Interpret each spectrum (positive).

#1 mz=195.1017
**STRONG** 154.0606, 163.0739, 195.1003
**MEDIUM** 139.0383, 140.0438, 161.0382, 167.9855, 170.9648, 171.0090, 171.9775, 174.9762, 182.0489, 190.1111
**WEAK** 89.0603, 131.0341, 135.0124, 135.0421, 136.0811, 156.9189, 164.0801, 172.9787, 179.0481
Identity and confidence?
Ion formula probably C11H15O3+. tR 176 s.

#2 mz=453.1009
**STRONG** 205.0465 [C9H10NaO4+], 453.1003 [C18H22NaO12+ precursor]
**MEDIUM** 183.0650 [C9H11O4+]
**WEAK** 142.0542, 149.1024, 165.0548 [C9H9O3+], 184.0654, 205.0121, 206.0514, 207.0550, 221.0137, 239.0223, 257.0334, 275.0467, 288.0813, 299.0457, 326.0653, 330.0422, 367.1002 [C15H20NaO9+], 401.0835, 409.1130 [C17H22NaO10+], 414.8465
Which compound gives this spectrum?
Likely formula C18H22O12 ([M+Na]+, ion C18H22NaO12+). (p = 0.88). tR 179 s.

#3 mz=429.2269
**STRONG** 145.0668, 171.0793 [C12H11O+], 393.2024 [C25H29O4+], 411.2125, 429.2285 [C25H33O6+ precursor]
**MEDIUM** 107.0840 [C8H11+], 139.0738, 159.0807 [C11H11O+], 161.0585 [C10H9O2+], 165.0630, 189.1257 [C13H17O+], 195.0849 [C7H15O6+], 227.0706 [C14H11O3+], 237.1232, 247.1150, 253.1568 [C18H21O+], 280.1839, 305.1848, 315.1820 [C16H27O6+], 323.2008 [C22H27O2+], 345.1832 [C24H25O2+], 412.2242
Best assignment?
Ion formula probably C25H33O6+. (p = 0.63). tR 188 s.

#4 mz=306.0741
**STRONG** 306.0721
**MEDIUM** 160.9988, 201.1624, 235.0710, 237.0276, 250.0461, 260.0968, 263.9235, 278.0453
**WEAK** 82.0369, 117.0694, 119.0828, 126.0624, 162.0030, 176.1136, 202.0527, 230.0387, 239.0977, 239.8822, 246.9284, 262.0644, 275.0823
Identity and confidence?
Composition C16H13NNaO4+; not identified further. Another ion of the same compound would help confirm this. tR 185 s.

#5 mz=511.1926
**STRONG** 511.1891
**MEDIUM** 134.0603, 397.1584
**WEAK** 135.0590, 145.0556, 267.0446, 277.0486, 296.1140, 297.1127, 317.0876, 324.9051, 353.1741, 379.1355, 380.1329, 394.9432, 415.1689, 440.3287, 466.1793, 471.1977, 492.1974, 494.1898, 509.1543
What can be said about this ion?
Ion formula probably C26H32NaO9+. Another ion of the same compound would help confirm this. tR 167 s.

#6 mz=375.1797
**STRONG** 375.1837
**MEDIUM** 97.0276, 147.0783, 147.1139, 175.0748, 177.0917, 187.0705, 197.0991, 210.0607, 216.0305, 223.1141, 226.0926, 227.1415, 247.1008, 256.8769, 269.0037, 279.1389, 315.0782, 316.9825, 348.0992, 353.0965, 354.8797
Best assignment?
Ion formula probably C21H27O6+. This scan alone may not settle the call. tR 166 s.

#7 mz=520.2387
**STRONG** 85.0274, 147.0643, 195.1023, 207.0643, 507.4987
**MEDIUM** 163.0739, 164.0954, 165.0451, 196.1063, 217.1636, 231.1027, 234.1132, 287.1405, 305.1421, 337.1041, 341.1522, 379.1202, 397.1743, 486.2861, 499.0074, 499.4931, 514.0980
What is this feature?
Ion formula probably C23H38NO12+. tR 177 s.

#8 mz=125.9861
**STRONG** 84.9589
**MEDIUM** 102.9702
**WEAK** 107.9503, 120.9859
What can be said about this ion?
Probably not a sample metabolite as such: calcium adduct ion, CaC3H4NO2+. (p = 0.65). tR 186 s.

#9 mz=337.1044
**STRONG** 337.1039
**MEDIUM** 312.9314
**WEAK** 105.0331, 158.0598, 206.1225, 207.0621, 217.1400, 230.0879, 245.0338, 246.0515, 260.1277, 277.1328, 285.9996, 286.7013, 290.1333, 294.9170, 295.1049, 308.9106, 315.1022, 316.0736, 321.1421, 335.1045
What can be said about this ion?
Ion formula probably C18H18NaO5+. This scan alone may not settle the call. tR 169 s.

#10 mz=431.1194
**STRONG** 183.0650 [C9H11O4+]
**MEDIUM** 105.0320 [C7H5O+], 150.9061, 165.0556 [C9H9O3+], 204.0728, 224.1056, 254.1205, 254.8612, 347.1096, 362.1499, 368.7744, 388.4486, 396.9437, 407.9794, 419.3729
**WEAK** 101.0600 [C5H9O2+], 141.0519, 207.0667 [C11H11O4+], 288.1297, 337.1258, 347.9953, 362.0817
Annotation?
Likely formula C18H22O12 ([M+H]+, ion C18H23O12+). This scan alone may not settle the call. (p = 0.87). tR 172 s.

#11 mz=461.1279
**STRONG** 213.0749 [C10H13O5+]
**MEDIUM** 145.0485 [C6H9O4+], 167.0701 [C9H11O3+], 195.0648 [C10H11O4+]
**WEAK** 105.0209, 109.0296, 120.8939, 124.0567, 127.0389 [C6H7O3+], 137.0625, 155.0720, 168.0726, 185.0918, 196.0667, 207.0705, 214.0794, 215.0797, 231.0465, 249.0560, 300.0202, 389.0667, 459.3450
What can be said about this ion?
Ion formula probably C19H25O13+. (p = 0.82). tR 177 s.

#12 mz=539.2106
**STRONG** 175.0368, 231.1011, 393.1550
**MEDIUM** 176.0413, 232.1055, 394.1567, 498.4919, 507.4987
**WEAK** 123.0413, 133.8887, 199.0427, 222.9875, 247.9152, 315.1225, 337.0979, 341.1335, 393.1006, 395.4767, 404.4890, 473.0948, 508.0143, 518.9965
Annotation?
Ion formula probably C26H35O12+. This scan alone may not settle the call. Much of the strong signal is not assigned to this ion. tR 177 s.

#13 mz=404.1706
**STRONG** 224.1061 [C15H14NO+], 242.1182 [C15H16NO2+]
**MEDIUM** 105.0328 [C7H5O+], 225.1112
**WEAK** 113.0607, 146.0311, 149.1302, 150.0824, 175.0403, 177.0067, 181.1036, 203.0701, 226.1089, 243.1197, 272.9732, 275.0691, 291.0034, 292.0858, 327.1853, 351.1155, 351.7636, 398.9984
Which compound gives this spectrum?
[M+H]+ of C21H25NO7; a weak lead is O=C(NCC(OC1OC(CO)C(O)C(O)C1O)c1ccccc1)c1ccccc1 or something close to it. (p = 0.67). tR 171 s.
Structure candidates for C21H25NO7 [M+H]+, most likely first: 67% O=C(NCC(OC1OC(CO)C(O)C(O)C1O)c1ccccc1)c1ccccc1; 33% something else

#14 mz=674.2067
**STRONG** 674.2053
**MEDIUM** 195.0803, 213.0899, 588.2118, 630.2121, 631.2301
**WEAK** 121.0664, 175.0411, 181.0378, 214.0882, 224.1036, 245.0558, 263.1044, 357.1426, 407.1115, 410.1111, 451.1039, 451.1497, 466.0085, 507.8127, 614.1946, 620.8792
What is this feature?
Tentative formulas, best first: C25H41NO18P+ 0.10. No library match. tR 170 s.

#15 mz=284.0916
**STRONG** 228.0657 [C13H10NO3+], 284.0913 [C16H14NO4+ precursor]
**MEDIUM** 229.0690, 256.0585 [C14H10NO4+]
**WEAK** 121.0998, 161.1358, 171.0643, 172.0799, 185.0414, 193.0883, 198.9315, 210.0535, 213.0390, 219.0600, 224.1043, 250.9157, 253.9659, 256.1001, 257.0360, 260.9333, 267.0511, 282.0837
Identity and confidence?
Ion formula probably C16H14NO4+. This scan alone may not settle the call. (p = 0.79). tR 182 s.

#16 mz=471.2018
**STRONG** 127.0383 [C6H7O3+], 161.0611 [C10H9O2+], 471.2004 [C26H31O8+ precursor]
**MEDIUM** 81.0328 [C5H5O+], 121.0292 [C7H5O2+], 161.1327 [C12H17+], 207.0583, 213.0266, 221.0807 [C12H13O4+], 225.1526, 241.0690 [C11H13O6+], 331.1558 [C19H23O5+], 390.8430, 420.9284, 425.1937 [C25H29O6+], 426.2126, 428.8749, 448.3018, 453.1879 [C26H29O7+], 455.1728 [C25H27O8+], 455.1988, 469.2065
Annotation?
[M+H]+ of C26H30O8; a weak lead is Limonin, CC1(C)OC2CC(=O)OCC23C1CC(=O)C1(C)C3CCC2(C)C(c3ccoc3)OC(=O)C3OC321 or something close to it. (p = 0.69). tR 168 s.
Structure candidates for C26H30O8 [M+H]+, most likely first: 34% Limonin, CC1(C)OC2CC(=O)OCC23C1CC(=O)C1(C)C3CCC2(C)C(c3ccoc3)OC(=O)C3OC321; 66% something else

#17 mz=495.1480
**STRONG** 409.1119, 495.1478 [C21H28NaO12+ precursor]
**MEDIUM** 175.0396 [C10H7O3+], 207.0665 [C11H11O4+]
**WEAK** 127.0389 [C6H7O3+], 147.0643 [C6H11O4+], 165.0540 [C9H9O3+], 177.0517 [C8H10NaO3+], 195.0660 [C10H11O4+], 208.0641, 208.1042, 219.0171, 230.1494, 259.1198 [C12H19O6+], 267.0960, 272.0634, 323.0456, 368.1895, 410.1038, 419.1289 [C19H24NaO9+], 470.9840, 492.2325
Which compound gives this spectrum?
Ion formula probably C21H28NaO12+. (p = 0.78). tR 175 s.
Structure candidates for C21H28O12 [M+Na]+, most likely first: 19% COc1cc(C=CC(=O)OCC2OC(OC(C)(C)C(=O)O)C(O)C(O)C2O)cc(OC)c1O; 81% something else

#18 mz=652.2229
**STRONG** 224.1072 [C15H14NO+], 242.1179 [C15H16NO2+]
**MEDIUM** 105.0334 [C7H5O+], 225.1105, 243.1199, 490.1725 [C24H28NO10+]
**WEAK** 207.0673, 243.0782, 322.0987, 326.1381, 337.1036, 338.1082, 491.1711, 649.1964
What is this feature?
Ion formula probably C30H38NO15+. (p = 0.57). tR 170 s.

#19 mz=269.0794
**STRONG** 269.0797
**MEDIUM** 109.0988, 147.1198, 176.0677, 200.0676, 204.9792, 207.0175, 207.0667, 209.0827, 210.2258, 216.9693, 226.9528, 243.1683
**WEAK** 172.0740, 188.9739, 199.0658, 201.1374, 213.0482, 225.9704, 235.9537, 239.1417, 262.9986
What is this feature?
Composition C14H14NaO4+; not identified further. Another ion of the same compound would help confirm this. tR 184 s.

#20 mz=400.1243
**STRONG** 134.0579, 152.0677
**MEDIUM** 99.9775, 150.0553 [C8H8NO2+], 196.1122 [C14H14N+], 207.0630, 220.9903, 255.0185, 275.0879, 286.3214, 299.8975, 305.0416, 308.9105, 332.4142, 333.0860, 351.1355, 360.3625, 364.8901, 367.0650, 368.8800, 386.7258, 400.1246 [C17H22NO10+ precursor]
Which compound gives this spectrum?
Likely formula C17H21NO10 ([M+H]+, ion C17H22NO10+). This scan alone may not settle the call. (p = 0.90). tR 182 s.
Structure candidates for C17H21NO10 [M+H]+, most likely first: 12% CNc1ccccc1C(=O)OC1OC(COC(=O)CC(=O)O)C(O)C(O)C1O (in silico); 88% something else

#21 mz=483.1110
**STRONG** 483.1102 [C19H24NaO13+ precursor]
**MEDIUM** 213.0760 [C10H13O5+], 235.0576 [C10H12NaO5+], 439.1219 [C18H24NaO11+]
**WEAK** 195.0629 [C8H12NaO4+], 198.0529, 214.0791, 227.0518 [C8H12NaO6+], 236.0605, 254.0045, 257.0359, 269.0372, 271.0379, 287.0379, 305.0573, 315.0605, 329.0517 [C13H13O10+], 397.1125, 431.0916, 440.1272, 473.0942, 481.1280
Annotation?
Likely formula C19H24O13 ([M+Na]+, ion C19H24NaO13+). Another ion of the same compound would help confirm this. (p = 0.72). tR 180 s.

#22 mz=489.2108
**STRONG** 207.0657 [C11H11O4+]
**MEDIUM** 147.0668, 175.0390 [C10H7O3+], 369.1196 [C17H21O9+]
**WEAK** 85.0302, 119.0505, 129.0516, 147.0443 [C9H7O2+], 164.0914, 165.0858, 176.0433, 208.0691, 209.0682, 213.0696, 225.0754, 351.1052 [C17H19O8+], 369.0825, 369.2058 [C23H29O4+], 409.0635, 409.1961, 473.2151, 487.1143
Best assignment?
Likely formula C26H32O9 ([M+H]+, ion C26H33O9+). This scan alone may not settle the call. (p = 0.80). tR 174 s.

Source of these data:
Organism: Citrus sinensis
Mass spectrometer: maXis 4G
Preparation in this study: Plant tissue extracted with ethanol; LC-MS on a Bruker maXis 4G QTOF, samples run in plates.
Hlb disease rating: 1
Genotype: rootstock: Sour Orange
Material: Roots
Health: Survivor
Strain: Parson Brown
Project: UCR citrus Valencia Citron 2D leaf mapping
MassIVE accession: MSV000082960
